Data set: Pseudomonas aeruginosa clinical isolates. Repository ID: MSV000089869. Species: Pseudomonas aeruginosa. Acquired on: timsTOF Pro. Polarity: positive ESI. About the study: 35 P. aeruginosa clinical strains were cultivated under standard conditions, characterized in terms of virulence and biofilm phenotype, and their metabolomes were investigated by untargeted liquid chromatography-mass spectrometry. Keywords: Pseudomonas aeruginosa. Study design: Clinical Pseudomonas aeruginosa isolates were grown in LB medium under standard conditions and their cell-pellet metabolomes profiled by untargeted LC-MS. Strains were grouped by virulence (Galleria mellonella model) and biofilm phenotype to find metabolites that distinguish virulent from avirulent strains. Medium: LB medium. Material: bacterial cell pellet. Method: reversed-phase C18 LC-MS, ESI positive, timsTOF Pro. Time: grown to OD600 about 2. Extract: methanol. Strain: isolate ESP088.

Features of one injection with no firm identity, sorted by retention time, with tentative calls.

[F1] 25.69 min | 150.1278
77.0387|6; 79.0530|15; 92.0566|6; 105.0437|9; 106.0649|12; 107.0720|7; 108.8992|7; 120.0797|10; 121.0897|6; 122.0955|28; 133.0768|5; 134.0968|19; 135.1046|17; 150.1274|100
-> Ion formula C10H16N+; adduct and structure open. This scan alone may not settle the call.

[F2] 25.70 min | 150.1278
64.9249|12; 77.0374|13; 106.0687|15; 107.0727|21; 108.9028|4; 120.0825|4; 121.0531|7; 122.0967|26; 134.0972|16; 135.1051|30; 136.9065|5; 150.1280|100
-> Ion formula C10H16N+; adduct and structure open. This scan alone may not settle the call.
Assigned peaks: 107.0727 C7H9N+• | 122.0967 C8H12N+ loss of C2H4 | 134.0972 C9H12N+ loss of CH4 | 135.1051 C9H13N+• | 150.1280 precursor

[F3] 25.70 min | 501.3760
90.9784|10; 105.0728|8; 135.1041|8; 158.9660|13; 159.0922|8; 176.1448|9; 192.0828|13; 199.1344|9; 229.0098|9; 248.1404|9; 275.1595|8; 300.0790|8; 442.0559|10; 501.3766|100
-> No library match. Formula: undetermined. By mass alone: 159.0922 C10H11N2+. Often a marker: 159.0922 (tryptophan immonium); isomers are possible.

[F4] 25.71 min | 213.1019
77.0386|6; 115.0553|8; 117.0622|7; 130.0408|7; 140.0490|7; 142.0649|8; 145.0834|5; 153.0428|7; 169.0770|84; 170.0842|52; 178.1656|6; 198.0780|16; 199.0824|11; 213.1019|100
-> C13H13N2O+; most likely C13H12N2O as [M+H]+. No structure assigned. This scan alone may not settle the call.
Structure candidates for C13H12N2O [M+H]+, most likely first: Harmine, COc1ccc2c(c1)[nH]c1c(C)nccc12: 30% | 6-Methoxyharman, COc1ccc2[nH]c3c(C)nccc3c2c1: 15% | other: 55%
Assigned peaks: 77.0386 C6H5+ loss of C7H8N2O | 140.0490 C10H6N+ loss of C3H7NO | 142.0649 C10H8N+ loss of C3H5NO | 169.0770 C11H9N2+ loss of C2H4O | 170.0842 C11H10N2+• | 198.0780 C12H10N2O+• | 213.1019 precursor

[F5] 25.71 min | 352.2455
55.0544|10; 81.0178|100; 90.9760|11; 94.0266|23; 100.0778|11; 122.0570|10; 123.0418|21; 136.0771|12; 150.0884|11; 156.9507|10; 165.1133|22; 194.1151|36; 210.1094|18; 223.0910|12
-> C18H35NNaO4+; most likely C18H35NO4 as [M+Na]+. No structure assigned. This scan alone may not settle the call.
Structure candidates for C18H35NO4 [M+Na]+, most likely first: CCCCCCCCC1OOC(CCCCCCCC(N)=O)O1 (in silico): 14% | other: 86%
Assigned peaks: 55.0544 C4H7+ | 81.0178 CH5O4+ | 94.0266 C3H5NNaO+ | 122.0570 C5H9NNaO+ | 123.0418 C5H8NaO2+ | 150.0884 C7H13NNaO+ | 194.1151 C9H17NNaO2+ loss of C9H18O2 | 210.1094 C9H17NNaO3+ loss of C9H18O

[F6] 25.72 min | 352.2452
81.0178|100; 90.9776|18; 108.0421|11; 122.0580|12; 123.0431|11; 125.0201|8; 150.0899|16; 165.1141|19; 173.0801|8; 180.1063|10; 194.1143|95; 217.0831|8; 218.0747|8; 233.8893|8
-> C18H35NNaO4+; most likely C18H35NO4 as [M+Na]+. No structure assigned. This scan alone may not settle the call.
Structure candidates for C18H35NO4 [M+Na]+, most likely first: CCCCCCCCC1OOC(CCCCCCCC(N)=O)O1 (in silico): 14% | other: 86%
Assigned peaks: 81.0178 CH5O4+ | 108.0421 C4H7NNaO+ | 122.0580 C5H9NNaO+ | 125.0201 C4H6NaO3+ | 150.0899 C7H13NNaO+ | 165.1141 C10H15NO+• | 173.0801 C8H13O4+ loss of C10H22NNa | 194.1143 C9H17NNaO2+ loss of C9H18O2

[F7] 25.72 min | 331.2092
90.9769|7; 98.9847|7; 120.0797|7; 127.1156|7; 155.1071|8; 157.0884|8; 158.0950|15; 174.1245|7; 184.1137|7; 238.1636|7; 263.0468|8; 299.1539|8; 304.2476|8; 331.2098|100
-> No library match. Formula: undetermined.

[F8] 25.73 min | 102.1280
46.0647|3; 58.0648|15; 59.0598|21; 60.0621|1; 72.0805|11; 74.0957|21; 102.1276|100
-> Likely Triethylamine, CCN(CC)CC (C6H15N, [M+H]+).
Structure candidates for C6H15N [M+H]+, most likely first: Triethylamine, CCN(CC)CC: 74% | other: 26%
Assigned peaks: 46.0647 C2H8N+ loss of C4H8 | 58.0648 C3H8N+ loss of C3H8 | 72.0805 C4H10N+ loss of C2H6 | 74.0957 C4H12N+ loss of C2H4 | 102.1276 precursor

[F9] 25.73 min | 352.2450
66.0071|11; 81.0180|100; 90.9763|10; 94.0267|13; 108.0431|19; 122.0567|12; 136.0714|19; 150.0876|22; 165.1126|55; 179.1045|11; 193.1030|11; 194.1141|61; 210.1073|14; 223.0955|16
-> C18H35NNaO4+; most likely C18H35NO4 as [M+Na]+. No structure assigned. This scan alone may not settle the call.
Structure candidates for C18H35NO4 [M+Na]+, most likely first: CCCCCCCCC1OOC(CCCCCCCC(N)=O)O1 (in silico): 11% | other: 89%
Assigned peaks: 81.0180 CH5O4+ | 94.0267 C3H5NNaO+ | 165.1126 C7H17O4+ loss of C11H18NNa | 179.1045 C9H16NaO2+ loss of C9H19NO2

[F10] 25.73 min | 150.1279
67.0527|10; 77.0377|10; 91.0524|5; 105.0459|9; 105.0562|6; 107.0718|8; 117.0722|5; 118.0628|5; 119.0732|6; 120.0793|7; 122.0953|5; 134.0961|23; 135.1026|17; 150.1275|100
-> Ion formula C10H16N+; adduct and structure open.

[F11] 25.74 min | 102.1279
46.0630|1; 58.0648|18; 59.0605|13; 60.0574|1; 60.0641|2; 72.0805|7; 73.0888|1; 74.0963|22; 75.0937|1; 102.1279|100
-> Likely Triethylamine, CCN(CC)CC (C6H15N, [M+H]+).
Structure candidates for C6H15N [M+H]+, most likely first: Triethylamine, CCN(CC)CC: 74% | other: 26%
Assigned peaks: 58.0648 C3H8N+ loss of C3H8 | 72.0805 C4H10N+ loss of C2H6 | 74.0963 C4H12N+ loss of C2H4 | 102.1279 precursor

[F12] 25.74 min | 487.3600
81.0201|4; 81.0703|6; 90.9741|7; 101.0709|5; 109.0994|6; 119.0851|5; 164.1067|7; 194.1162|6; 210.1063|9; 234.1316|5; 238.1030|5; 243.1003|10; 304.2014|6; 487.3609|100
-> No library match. Formula: undetermined. By mass alone: 119.0851 C9H11+, 101.0709 C4H9N2O+, 81.0703 C6H9+.

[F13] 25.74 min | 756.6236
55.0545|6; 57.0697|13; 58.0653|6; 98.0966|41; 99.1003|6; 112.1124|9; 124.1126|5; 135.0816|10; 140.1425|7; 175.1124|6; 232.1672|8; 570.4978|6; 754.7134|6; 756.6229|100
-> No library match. Formula: undetermined. By mass alone: 124.1126 C8H14N+, 112.1124 C7H14N+, 98.0966 C6H12N+, 58.0653 C3H8N+, 57.0697 C4H9+, 55.0545 C4H7+.

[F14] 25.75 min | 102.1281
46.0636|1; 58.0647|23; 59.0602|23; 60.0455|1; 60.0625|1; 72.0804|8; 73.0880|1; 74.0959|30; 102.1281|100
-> Likely Triethylamine, CCN(CC)CC (C6H15N, [M+H]+).
Structure candidates for C6H15N [M+H]+, most likely first: Triethylamine, CCN(CC)CC: 74% | other: 26%
Assigned peaks: 58.0647 C3H8N+ loss of C3H8 | 72.0804 C4H10N+ loss of C2H6 | 74.0959 C4H12N+ loss of C2H4 | 102.1281 precursor

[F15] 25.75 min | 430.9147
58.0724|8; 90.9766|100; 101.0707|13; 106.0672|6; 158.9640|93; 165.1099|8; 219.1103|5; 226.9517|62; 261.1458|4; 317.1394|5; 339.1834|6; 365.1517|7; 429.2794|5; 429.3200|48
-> Reads as salt cluster ion (C6H6O12Na7+).

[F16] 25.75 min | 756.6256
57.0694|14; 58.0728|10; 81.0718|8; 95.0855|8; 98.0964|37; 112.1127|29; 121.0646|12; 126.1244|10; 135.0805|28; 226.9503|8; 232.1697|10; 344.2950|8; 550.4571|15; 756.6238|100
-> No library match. Formula: undetermined. By mass alone: 135.0805 C9H11O+, 112.1127 C7H14N+, 98.0964 C6H12N+, 95.0855 C7H11+, 57.0694 C4H9+.

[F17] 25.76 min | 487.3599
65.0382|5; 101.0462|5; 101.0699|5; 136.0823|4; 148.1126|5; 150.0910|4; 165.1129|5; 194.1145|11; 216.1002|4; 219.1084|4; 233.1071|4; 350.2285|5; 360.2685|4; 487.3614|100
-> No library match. Formula: undetermined. By mass alone: 148.1126 C10H14N+, 65.0382 C5H5+.

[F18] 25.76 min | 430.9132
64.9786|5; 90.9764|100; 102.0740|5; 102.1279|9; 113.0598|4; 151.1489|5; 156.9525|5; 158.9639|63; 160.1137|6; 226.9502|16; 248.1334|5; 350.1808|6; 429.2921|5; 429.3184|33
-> Likely inorganic or metal-containing ion.

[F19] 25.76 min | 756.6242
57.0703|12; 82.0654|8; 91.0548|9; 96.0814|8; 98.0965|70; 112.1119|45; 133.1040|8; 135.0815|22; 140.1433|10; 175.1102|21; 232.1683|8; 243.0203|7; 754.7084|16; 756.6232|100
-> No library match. Formula: undetermined. By mass alone: 140.1433 C9H18N+, 112.1119 C7H14N+, 98.0965 C6H12N+, 96.0814 C6H10N+, 91.0548 C7H7+, 82.0654 C5H8N+, 57.0703 C4H9+.

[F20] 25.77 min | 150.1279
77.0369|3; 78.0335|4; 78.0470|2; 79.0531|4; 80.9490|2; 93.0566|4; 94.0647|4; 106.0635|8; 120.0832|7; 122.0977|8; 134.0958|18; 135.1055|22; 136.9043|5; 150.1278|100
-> Ion formula C10H16N+; adduct and structure open. This scan alone may not settle the call.

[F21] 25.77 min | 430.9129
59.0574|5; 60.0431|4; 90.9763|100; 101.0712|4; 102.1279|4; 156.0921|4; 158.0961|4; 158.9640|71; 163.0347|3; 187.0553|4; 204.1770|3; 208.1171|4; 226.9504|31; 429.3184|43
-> Reads as salt cluster ion (C6H6O12Na7+).

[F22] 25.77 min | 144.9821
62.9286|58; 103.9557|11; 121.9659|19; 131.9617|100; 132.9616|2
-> Likely inorganic or metal-containing ion.

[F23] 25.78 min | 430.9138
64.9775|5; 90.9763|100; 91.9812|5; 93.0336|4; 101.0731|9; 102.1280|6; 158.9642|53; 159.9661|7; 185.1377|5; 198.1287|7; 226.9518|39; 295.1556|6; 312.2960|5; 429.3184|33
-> Reads as salt cluster ion (C6H6O12Na7+).

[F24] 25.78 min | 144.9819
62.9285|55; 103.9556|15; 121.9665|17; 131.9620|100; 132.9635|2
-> Likely inorganic or metal-containing ion.

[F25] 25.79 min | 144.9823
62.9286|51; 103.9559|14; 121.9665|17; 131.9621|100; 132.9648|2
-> Likely inorganic or metal-containing ion.

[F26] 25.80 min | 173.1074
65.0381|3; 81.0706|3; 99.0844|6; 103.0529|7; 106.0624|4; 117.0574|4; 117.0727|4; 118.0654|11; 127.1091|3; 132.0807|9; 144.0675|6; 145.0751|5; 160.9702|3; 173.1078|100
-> Ion formula C11H13N2+; adduct and structure open.

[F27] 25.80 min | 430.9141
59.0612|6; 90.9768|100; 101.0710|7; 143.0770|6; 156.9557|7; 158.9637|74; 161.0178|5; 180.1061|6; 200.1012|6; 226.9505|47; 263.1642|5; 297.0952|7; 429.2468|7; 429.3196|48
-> Reads as salt cluster ion (C6H6O12Na7+).

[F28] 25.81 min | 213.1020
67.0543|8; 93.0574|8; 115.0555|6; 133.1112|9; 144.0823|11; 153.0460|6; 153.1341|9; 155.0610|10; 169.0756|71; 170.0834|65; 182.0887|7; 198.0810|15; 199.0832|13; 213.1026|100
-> C13H13N2O+; most likely C13H12N2O as [M+H]+. No structure assigned. This scan alone may not settle the call.
Structure candidates for C13H12N2O [M+H]+, most likely first: Harmine, COc1ccc2c(c1)[nH]c1c(C)nccc12: 30% | 6-Methoxyharman, COc1ccc2[nH]c3c(C)nccc3c2c1: 15% | other: 55%
Assigned peaks: 67.0543 C5H7+ loss of C8H6N2O | 93.0574 C6H7N+• | 155.0610 C10H7N2+ loss of C3H6O | 169.0756 C11H9N2+ loss of C2H4O | 170.0834 C11H10N2+• | 213.1026 precursor

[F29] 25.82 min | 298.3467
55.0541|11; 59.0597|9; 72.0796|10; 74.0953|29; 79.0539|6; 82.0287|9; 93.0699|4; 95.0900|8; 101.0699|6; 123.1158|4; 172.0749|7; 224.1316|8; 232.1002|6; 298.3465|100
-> Ion formula probably C20H44N+.
